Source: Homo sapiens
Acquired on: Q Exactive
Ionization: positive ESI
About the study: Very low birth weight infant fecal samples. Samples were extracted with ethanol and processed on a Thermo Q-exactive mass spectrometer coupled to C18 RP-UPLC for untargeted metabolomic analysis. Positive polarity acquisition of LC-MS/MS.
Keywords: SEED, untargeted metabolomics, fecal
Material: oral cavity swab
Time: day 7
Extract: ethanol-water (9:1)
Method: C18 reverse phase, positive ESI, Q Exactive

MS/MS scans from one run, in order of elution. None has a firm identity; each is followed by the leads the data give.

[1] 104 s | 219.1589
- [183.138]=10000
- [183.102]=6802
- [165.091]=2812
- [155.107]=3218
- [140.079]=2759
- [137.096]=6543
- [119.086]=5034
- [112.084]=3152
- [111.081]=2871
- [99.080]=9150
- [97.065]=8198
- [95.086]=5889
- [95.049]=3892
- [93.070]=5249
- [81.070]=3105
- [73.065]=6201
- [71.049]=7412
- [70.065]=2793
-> Mass differences fit 2 H2O to 183.138. Small ions: 73.065 C4H9O+, 71.049 C4H7O+, 70.065 C4H8N+. Often a marker: 70.065 (proline immonium); isomers are possible.

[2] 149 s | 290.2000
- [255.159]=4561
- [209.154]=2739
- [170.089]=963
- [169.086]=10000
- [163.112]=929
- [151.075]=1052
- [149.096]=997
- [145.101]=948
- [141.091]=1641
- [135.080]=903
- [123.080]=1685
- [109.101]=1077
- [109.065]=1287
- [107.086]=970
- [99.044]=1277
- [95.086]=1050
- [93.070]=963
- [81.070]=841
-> Small ions: 109.101 C8H13+, 95.086 C7H11+, 81.070 C6H9+.

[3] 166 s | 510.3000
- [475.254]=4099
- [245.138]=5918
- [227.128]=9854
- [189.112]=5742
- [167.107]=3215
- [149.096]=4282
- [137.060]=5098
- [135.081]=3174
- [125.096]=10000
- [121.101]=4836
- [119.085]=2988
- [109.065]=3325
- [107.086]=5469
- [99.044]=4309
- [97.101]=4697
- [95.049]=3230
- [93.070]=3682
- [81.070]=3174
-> Formula candidates: C26H44N3O5S+ (95% of fragment height). Small ions: 119.085 C9H11+, 109.065 C7H9O+, 107.086 C8H11+, 97.101 C7H13+, 93.070 C7H9+, 81.070 C6H9+.

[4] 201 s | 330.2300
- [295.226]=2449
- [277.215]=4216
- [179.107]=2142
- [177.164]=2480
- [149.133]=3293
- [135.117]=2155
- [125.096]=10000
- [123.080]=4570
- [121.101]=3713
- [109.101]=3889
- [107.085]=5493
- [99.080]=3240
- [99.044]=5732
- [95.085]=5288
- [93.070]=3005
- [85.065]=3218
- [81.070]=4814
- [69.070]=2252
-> Formula candidates: C16H33N3O2P+ (100% of fragment height). Small ions: 149.133 C11H17+, 135.117 C10H15+, 109.101 C8H13+, 107.085 C8H11+, 95.085 C7H11+, 93.070 C7H9+, 85.065 C5H9O+, 81.070 C6H9+, 69.070 C5H9+.

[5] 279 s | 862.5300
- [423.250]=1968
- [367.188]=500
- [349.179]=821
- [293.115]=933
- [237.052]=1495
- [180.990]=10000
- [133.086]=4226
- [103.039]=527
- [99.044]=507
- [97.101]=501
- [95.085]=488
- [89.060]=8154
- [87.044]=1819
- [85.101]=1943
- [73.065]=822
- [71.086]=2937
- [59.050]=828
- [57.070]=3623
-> Small ions: 103.039 C4H7O3+, 97.101 C7H13+, 89.060 C4H9O2+, 87.044 C4H7O2+, 85.101 C6H13+, 73.065 C4H9O+, 71.086 C5H11+, 59.050 C3H7O+, 57.070 C4H9+. Often a marker: 89.060 (polyethylene glycol unit); isomers are possible.

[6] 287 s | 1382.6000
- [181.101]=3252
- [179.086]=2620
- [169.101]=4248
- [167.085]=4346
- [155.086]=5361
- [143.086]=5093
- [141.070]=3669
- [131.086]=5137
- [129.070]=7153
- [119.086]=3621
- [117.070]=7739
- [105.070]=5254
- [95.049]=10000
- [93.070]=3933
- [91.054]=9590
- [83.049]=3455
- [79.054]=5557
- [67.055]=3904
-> Small ions: 169.101 C13H13+, 155.086 C12H11+, 143.086 C11H11+, 141.070 C11H9+, 131.086 C10H11+, 129.070 C10H9+, 119.086 C9H11+, 117.070 C9H9+, 105.070 C8H9+, 95.049 C6H7O+, 93.070 C7H9+, 91.054 C7H7+, 83.049 C5H7O+, 79.054 C6H7+, 67.055 C5H7+. Often a marker: 91.054 (benzyl or tropylium); isomers are possible.

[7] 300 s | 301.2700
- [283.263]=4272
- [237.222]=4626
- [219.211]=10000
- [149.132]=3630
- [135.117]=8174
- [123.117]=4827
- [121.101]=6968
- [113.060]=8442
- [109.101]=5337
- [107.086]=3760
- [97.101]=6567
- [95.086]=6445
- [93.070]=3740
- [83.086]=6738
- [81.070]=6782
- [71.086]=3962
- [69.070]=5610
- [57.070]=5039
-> Small ions: 97.101 C7H13+, 95.086 C7H11+, 93.070 C7H9+, 83.086 C6H11+, 81.070 C6H9+, 71.086 C5H11+, 69.070 C5H9+, 57.070 C4H9+.

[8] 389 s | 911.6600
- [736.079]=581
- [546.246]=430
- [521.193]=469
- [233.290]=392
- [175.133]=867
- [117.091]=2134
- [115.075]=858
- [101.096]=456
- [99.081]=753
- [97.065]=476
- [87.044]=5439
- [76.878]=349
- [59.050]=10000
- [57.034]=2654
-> Small ions: 117.091 C6H13O2+, 99.081 C6H11O+, 87.044 C4H7O2+, 59.050 C3H7O+, 57.034 C3H5O+.

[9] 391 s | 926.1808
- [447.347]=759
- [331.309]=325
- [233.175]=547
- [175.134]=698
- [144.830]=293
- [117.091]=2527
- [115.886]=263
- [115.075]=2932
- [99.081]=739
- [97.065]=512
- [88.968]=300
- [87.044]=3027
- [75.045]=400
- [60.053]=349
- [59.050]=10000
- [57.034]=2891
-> Small ions: 99.081 C6H11O+, 97.065 C6H9O+, 87.044 C4H7O2+, 59.050 C3H7O+, 57.034 C3H5O+.

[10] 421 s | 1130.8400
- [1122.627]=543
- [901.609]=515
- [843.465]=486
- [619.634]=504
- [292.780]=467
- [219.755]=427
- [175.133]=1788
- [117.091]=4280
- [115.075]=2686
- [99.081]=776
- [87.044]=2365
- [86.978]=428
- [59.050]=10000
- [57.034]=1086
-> Small ions: 117.091 C6H13O2+, 115.075 C6H11O2+, 99.081 C6H11O+, 87.044 C4H7O2+, 59.050 C3H7O+, 57.034 C3H5O+.

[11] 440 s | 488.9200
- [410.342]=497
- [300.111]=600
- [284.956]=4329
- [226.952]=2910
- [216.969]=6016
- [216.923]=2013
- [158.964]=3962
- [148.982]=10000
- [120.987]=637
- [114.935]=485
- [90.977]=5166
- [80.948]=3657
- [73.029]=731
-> Likely inorganic or metal-containing ion. Estimated probability 0.80.

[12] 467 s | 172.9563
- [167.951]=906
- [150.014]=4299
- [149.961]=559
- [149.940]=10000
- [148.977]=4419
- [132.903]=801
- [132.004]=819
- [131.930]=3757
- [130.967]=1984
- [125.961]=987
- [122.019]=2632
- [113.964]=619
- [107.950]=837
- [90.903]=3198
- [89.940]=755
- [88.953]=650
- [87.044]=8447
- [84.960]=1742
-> Likely inorganic or metal-containing ion. Estimated probability 0.80.
